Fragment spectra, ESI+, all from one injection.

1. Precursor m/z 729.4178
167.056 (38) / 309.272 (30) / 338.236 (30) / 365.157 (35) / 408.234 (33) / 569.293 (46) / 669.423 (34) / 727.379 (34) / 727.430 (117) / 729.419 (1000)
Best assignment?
The ion is C36H66KO12+. Another ion of the same compound would help confirm this. RT 12.6 min.

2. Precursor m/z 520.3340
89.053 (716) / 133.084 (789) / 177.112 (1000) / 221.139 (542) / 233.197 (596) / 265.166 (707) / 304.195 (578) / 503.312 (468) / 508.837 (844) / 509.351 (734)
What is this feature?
Fragments: 221.139 C10H21O5+, 177.112 C8H17O4+. Best ion formula, uncertain: C22H50NO12+. Much of the strong signal is not assigned to this ion. RT 12.6 min.

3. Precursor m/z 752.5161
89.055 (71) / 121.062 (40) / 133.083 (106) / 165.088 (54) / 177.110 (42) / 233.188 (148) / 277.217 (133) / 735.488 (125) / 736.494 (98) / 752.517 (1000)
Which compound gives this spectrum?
C38H74NO13+; most likely C38H70O13 as [M+NH4]+. No structure assigned. This scan alone may not settle the call. RT 12.6 min.
Chance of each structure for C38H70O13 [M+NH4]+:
CC(C)(C)CC(C)(C)c1ccc(OCCOCCOCCOCCOCCOCCOCCOCCOCCOCCOCCOCCO)cc1: 0.25
CCCCCCCCc1ccc(OCCOCCOCCOCCOCCOCCOCCOCCOCCOCCOCCOCCO)cc1: 0.15
other: 0.60

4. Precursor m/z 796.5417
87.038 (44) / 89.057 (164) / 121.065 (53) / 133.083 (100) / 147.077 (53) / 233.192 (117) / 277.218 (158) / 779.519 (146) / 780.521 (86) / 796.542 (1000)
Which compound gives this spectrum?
C40H78NO14+; most likely C40H74O14 as [M+NH4]+. No structure assigned. RT 12.7 min.
Chance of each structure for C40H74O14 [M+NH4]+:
Triton X-100.13, CC(C)(C)CC(C)(C)c1ccc(OCCOCCOCCOCCOCCOCCOCCOCCOCCOCCOCCOCCOCCO)cc1: 0.50
CCCCCCCCc1ccc(OCCOCCOCCOCCOCCOCCOCCOCCOCCOCCOCCOCCOCCO)cc1: 0.11
other: 0.39

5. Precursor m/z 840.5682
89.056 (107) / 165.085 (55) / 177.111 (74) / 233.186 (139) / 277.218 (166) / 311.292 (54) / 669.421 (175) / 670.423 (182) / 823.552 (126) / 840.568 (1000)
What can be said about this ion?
The ion is C42H82NO15+. This scan alone may not settle the call. RT 12.7 min.

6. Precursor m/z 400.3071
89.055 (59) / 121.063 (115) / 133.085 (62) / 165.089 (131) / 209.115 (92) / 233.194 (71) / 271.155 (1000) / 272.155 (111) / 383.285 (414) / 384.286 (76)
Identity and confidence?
Tentatively Triton X-45(n=4), CC(C)(C)CC(C)(C)c1ccc(OCCOCCOCCOCCO)cc1 (C22H38O5, [M+NH4]+). Class: Benzene and substituted derivatives. This scan alone may not settle the call. RT 12.8 min.
Chance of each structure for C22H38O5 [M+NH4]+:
Triton X-45(n=4), CC(C)(C)CC(C)(C)c1ccc(OCCOCCOCCOCCO)cc1: 0.52
other: 0.48

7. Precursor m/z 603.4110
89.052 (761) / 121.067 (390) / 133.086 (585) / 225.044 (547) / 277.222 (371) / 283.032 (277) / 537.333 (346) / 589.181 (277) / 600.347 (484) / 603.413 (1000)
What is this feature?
Best ion formula, uncertain: C32H59O10+. This scan alone may not settle the call. Much of the strong signal is not assigned to this ion. RT 12.8 min.

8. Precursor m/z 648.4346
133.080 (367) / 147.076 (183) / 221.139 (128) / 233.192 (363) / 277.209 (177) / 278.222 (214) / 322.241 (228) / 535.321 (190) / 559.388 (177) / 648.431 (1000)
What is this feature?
Best ion formula, uncertain: C34H63O11+. What was isolated is the M+1 isotope of that ion. RT 12.8 min.

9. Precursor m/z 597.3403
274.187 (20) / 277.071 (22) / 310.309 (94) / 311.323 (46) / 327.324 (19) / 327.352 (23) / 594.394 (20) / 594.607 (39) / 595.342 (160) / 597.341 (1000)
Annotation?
The ion is C30H54KO9+. Another ion of the same compound would help confirm this. RT 12.8 min.

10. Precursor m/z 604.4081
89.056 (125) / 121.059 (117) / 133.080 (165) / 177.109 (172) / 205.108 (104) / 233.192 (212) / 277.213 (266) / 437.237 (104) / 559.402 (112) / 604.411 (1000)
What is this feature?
Best ion formula, uncertain: C32H59O10+. What was isolated is the M+1 isotope of that ion. RT 13.0 min.

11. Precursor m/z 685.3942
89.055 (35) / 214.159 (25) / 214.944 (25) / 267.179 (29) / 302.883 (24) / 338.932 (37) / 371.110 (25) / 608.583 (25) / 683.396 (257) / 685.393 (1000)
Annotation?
The ion is C34H62KO11+. Another ion of the same compound would help confirm this. RT 13.0 min.

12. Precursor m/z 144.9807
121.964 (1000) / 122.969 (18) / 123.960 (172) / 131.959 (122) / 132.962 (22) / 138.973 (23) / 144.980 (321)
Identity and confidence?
Likely inorganic or metal-containing ion. This scan alone may not settle the call. RT 13.0 min.

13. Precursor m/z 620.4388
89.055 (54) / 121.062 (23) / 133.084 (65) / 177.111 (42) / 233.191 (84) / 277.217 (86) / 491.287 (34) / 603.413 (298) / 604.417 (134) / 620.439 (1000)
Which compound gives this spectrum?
Fragment formulas: 603.413 C32H59O10+, 277.217 C18H29O2+, 233.191 C16H25O+, 177.111 C8H17O4+. Tentatively Igepal CA, CC(C)(C)CC(C)(C)c1ccc(OCCOCCOCCOCCOCCOCCOCCOCCOCCO)cc1 (C32H58O10, [M+NH4]+). RT 13.0 min.
Chance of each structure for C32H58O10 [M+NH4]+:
Igepal CA, CC(C)(C)CC(C)(C)c1ccc(OCCOCCOCCOCCOCCOCCOCCOCCOCCO)cc1: 0.60
CCCCCCCCc1ccc(OCCOCCOCCOCCOCCOCCOCCOCCOCCO)cc1: 0.13
other: 0.27

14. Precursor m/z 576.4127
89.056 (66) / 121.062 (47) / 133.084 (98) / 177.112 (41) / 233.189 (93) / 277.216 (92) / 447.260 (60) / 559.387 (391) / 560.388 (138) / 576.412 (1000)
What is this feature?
[M+NH4]+ of C30H54O9, probably Anapoe-X-114, CC(C)(C)CC(C)(C)c1ccc(OCCOCCOCCOCCOCCOCCOCCOCCO)cc1. RT 13.1 min.
Chance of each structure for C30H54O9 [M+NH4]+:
Anapoe-X-114, CC(C)(C)CC(C)(C)c1ccc(OCCOCCOCCOCCOCCOCCOCCOCCO)cc1: 0.75
CCCCCCCCc1ccc(OCCOCCOCCOCCOCCOCCOCCOCCO)cc1: 0.04
other: 0.21

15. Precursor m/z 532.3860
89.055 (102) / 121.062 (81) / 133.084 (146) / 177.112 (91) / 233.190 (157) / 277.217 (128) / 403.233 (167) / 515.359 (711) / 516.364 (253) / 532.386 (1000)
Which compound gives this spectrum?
[M+NH4]+ of C28H50O8, probably CC(C)(C)CC(C)(C)c1ccc(OCCOCCOCCOCCOCCOCCOCCO)cc1. RT 13.1 min.
Chance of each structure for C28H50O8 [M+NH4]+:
CC(C)(C)CC(C)(C)c1ccc(OCCOCCOCCOCCOCCOCCOCCO)cc1: 0.76
CCCCCC(C)(C)c1ccc(OCCOCCOCCOCCOCCOCCOCCO)cc1: 0.04
other: 0.20

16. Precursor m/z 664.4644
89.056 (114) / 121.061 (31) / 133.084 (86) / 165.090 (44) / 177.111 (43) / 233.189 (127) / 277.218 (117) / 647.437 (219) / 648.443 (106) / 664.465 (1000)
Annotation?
Fragment formulas: 647.437 C34H63O11+, 277.218 C18H29O2+, 233.189 C16H25O+, 133.084 C6H13O3+. Tentatively Oxtoxynol-10, CC(C)(C)CC(C)(C)c1ccc(OCCOCCOCCOCCOCCOCCOCCOCCOCCOCCO)cc1 (C34H62O11, [M+NH4]+). Class: Benzene and substituted derivatives. RT 13.1 min.
Chance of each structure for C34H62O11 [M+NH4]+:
Oxtoxynol-10, CC(C)(C)CC(C)(C)c1ccc(OCCOCCOCCOCCOCCOCCOCCOCCOCCOCCO)cc1: 0.60
CCCCCCCCc1ccc(OCCOCCOCCOCCOCCOCCOCCOCCOCCOCCO)cc1: 0.10
CCCCCC(C)(C)c1ccc(OCCOCCOCCOCCOCCOCCOCCOCCOCCOCCO)cc1: 0.04
other: 0.26

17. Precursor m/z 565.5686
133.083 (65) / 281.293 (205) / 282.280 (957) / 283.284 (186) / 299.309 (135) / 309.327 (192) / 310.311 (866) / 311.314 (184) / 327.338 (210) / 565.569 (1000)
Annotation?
Assigned ions: 327.338 C20H43N2O+, 310.311 C20H40NO+, 282.280 C18H36NO+, 281.293 C18H37N2+. Likely N-[2-(hexadecanoylamino)ethyl]octadecanamide, CCCCCCCCCCCCCCCCCC(=O)NCCNC(=O)CCCCCCCCCCCCCCC or a close isomer (C36H72N2O2, [M+H]+). RT 13.1 min.
Chance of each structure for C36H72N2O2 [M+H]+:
N-[2-(hexadecanoylamino)ethyl]octadecanamide, CCCCCCCCCCCCCCCCCC(=O)NCCNC(=O)CCCCCCCCCCCCCCC: 0.72
other: 0.28

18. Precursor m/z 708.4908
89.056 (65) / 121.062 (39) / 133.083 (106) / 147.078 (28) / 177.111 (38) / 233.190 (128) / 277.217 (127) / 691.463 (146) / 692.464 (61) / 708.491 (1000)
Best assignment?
Tentatively Octoxynol-11, CC(C)(C)CC(C)(C)c1ccc(OCCOCCOCCOCCOCCOCCOCCOCCOCCOCCOCCO)cc1 (C36H66O12, [M+NH4]+). RT 13.1 min.
Chance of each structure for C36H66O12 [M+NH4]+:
Octoxynol-11, CC(C)(C)CC(C)(C)c1ccc(OCCOCCOCCOCCOCCOCCOCCOCCOCCOCCOCCO)cc1: 0.50
CCCCCCCCc1ccc(OCCOCCOCCOCCOCCOCCOCCOCCOCCOCCOCCO)cc1: 0.11
other: 0.39

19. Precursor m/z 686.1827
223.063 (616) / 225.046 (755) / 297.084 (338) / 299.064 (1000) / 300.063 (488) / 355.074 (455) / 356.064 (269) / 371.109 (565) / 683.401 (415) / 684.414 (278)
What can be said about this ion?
Ranked ion formulas (unconfirmed): C29H37NO16P+ (86% of fragment height). RT 13.1 min.

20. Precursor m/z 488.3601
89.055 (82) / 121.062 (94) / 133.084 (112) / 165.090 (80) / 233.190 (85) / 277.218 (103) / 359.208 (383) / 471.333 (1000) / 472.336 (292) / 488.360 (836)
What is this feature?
Main product ions: 471.333 C26H47O7+, 359.208 C18H31O7+. [M+NH4]+ of C26H46O7, probably CC(C)(C)CC(C)(C)c1ccc(OCCOCCOCCOCCOCCOCCO)cc1. RT 13.2 min.
Chance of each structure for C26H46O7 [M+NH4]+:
CC(C)(C)CC(C)(C)c1ccc(OCCOCCOCCOCCOCCOCCO)cc1: 0.77
other: 0.23

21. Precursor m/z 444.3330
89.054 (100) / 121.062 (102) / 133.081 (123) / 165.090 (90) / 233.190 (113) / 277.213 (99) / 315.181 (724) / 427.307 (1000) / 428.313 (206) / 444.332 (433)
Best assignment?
Fragment formulas: 427.307 C24H43O6+, 315.181 C16H27O6+, 233.190 C16H25O+. [M+NH4]+ of C24H42O6, probably CC(C)(C)CC(C)(C)c1ccc(OCCOCCOCCOCCOCCO)cc1. Class: Benzene and substituted derivatives. RT 13.2 min.
Chance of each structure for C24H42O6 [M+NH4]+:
CC(C)(C)CC(C)(C)c1ccc(OCCOCCOCCOCCOCCO)cc1: 0.75
CCCCCC(C)(C)c1ccc(OCCOCCOCCOCCOCCO)cc1: 0.05
other: 0.20

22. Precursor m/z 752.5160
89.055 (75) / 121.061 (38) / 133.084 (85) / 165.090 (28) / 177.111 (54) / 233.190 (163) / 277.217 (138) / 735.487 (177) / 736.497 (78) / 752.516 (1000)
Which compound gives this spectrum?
Fragment formulas: 735.487 C38H71O13+, 233.190 C16H25O+. Tentatively CC(C)(C)CC(C)(C)c1ccc(OCCOCCOCCOCCOCCOCCOCCOCCOCCOCCOCCOCCO)cc1 or a related isomer (C38H70O13, [M+NH4]+). RT 13.2 min.
Chance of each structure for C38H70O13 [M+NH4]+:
CC(C)(C)CC(C)(C)c1ccc(OCCOCCOCCOCCOCCOCCOCCOCCOCCOCCOCCOCCO)cc1: 0.47
CCCCCCCCc1ccc(OCCOCCOCCOCCOCCOCCOCCOCCOCCOCCOCCOCCO)cc1: 0.12
other: 0.41

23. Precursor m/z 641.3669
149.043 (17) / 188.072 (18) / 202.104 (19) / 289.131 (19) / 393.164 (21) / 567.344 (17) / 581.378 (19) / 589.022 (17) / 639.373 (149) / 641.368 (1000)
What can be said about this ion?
The ion is C32H58KO10+. Another ion of the same compound would help confirm this. RT 13.2 min.

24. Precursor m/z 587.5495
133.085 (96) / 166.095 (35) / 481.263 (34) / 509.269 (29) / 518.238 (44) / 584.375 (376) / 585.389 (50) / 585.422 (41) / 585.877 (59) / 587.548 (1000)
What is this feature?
Best ion formula, uncertain: C36H72N2NaO2+. Another ion of the same compound would help confirm this. RT 13.2 min.

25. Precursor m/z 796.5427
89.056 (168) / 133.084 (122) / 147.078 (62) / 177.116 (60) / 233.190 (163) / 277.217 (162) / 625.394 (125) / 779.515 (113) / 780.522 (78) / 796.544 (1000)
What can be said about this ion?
Fragment formulas: 277.217 C18H29O2+, 233.190 C16H25O+, 133.084 C6H13O3+. The ion is C40H78NO14+. RT 13.2 min.

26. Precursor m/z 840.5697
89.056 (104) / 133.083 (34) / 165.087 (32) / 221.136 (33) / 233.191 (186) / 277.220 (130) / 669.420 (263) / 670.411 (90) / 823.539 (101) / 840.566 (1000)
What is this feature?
The ion is C42H82NO15+. This scan alone may not settle the call. RT 13.2 min.

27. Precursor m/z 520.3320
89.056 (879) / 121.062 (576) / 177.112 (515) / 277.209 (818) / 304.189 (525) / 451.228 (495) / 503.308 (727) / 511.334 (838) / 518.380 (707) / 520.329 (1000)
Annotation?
Best ion formula, uncertain: C22H50NO12+. This scan alone may not settle the call. Much of the strong signal is not assigned to this ion. RT 13.3 min.

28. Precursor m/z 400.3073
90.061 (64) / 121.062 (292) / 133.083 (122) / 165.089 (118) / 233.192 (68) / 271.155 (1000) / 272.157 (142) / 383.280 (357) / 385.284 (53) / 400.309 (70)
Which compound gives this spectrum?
The ion is C22H42NO5+. This scan alone may not settle the call. RT 13.3 min.

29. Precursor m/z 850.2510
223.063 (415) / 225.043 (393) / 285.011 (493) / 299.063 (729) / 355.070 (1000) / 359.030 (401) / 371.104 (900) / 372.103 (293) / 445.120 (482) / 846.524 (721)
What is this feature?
Likely siloxane background ion. RT 13.3 min.

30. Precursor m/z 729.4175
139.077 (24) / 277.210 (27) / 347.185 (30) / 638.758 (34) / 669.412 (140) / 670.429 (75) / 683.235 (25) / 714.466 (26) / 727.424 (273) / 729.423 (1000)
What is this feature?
Best ion formula, uncertain: C36H66KO12+. Another ion of the same compound would help confirm this. RT 13.3 min.

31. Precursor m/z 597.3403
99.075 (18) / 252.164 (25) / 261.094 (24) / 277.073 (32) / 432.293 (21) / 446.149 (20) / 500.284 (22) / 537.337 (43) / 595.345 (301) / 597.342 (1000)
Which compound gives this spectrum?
The ion is C30H54KO9+. Another ion of the same compound would help confirm this. RT 13.4 min.

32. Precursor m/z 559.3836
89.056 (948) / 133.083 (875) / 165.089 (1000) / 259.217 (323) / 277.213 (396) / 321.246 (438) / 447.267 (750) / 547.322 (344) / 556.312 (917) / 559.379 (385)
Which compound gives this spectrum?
The ion is C30H55O9+. Another ion of the same compound would help confirm this. Much of the strong signal is not assigned to this ion. RT 13.4 min.

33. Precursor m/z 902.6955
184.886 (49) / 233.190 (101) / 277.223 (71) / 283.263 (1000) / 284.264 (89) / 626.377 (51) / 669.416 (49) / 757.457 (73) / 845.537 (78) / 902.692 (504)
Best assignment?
Best ion formula, uncertain: C50H96NO12+. This scan alone may not settle the call. RT 13.4 min.

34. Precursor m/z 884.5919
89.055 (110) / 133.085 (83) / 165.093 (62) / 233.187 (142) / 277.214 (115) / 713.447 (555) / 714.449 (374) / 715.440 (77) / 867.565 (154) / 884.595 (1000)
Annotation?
Losses from the precursor: NH3 to 867.565. RT 13.4 min.

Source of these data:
Organism: Citrus sinensis
Mass spectrometer: maXis 4G
Material: leaf
Extract: ethanol (100%)
Dataset: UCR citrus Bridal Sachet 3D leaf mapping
Tags: citrus, orange, HLB, greening, leaf
Accession: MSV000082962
